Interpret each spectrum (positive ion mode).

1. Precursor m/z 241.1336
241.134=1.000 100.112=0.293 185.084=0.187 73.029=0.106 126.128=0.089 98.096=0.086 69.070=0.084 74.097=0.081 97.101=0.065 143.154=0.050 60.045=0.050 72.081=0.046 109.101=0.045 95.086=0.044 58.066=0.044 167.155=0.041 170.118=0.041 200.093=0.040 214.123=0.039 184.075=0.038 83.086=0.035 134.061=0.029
Losses from the precursor: HCN to 214.123. Fragments: 98.096 C6H12N+, 69.070 C5H9+. Ion formula probably C15H17N2O+. Estimated probability 0.51. Eluted at 8.1 min.

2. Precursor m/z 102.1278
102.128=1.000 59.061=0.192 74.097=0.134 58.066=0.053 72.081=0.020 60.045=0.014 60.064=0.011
Losses from the precursor: C2H4 to 74.097. Fragments: 74.097 C4H12N+, 58.066 C3H8N+. Composition C6H16N+; not identified further. Likely class: Organonitrogen compounds. May be an in-source fragment. Estimated probability 0.97. Eluted at 8.2 min.

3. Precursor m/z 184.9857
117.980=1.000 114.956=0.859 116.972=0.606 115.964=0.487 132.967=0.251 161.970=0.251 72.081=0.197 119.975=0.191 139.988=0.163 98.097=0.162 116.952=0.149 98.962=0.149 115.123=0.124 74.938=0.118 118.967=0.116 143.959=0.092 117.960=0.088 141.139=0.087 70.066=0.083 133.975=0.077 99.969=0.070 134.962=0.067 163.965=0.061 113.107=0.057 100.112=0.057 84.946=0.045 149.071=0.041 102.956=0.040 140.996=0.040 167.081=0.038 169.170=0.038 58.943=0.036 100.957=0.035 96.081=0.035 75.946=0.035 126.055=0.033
Likely inorganic or metal-containing ion. This scan alone may not settle the call. Estimated probability 0.78. Eluted at 8.2 min.

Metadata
Organism or sample type: Homo sapiens
MS platform: Q Exactive
Material: human milk
Keywords: Human milk, Breastmilk
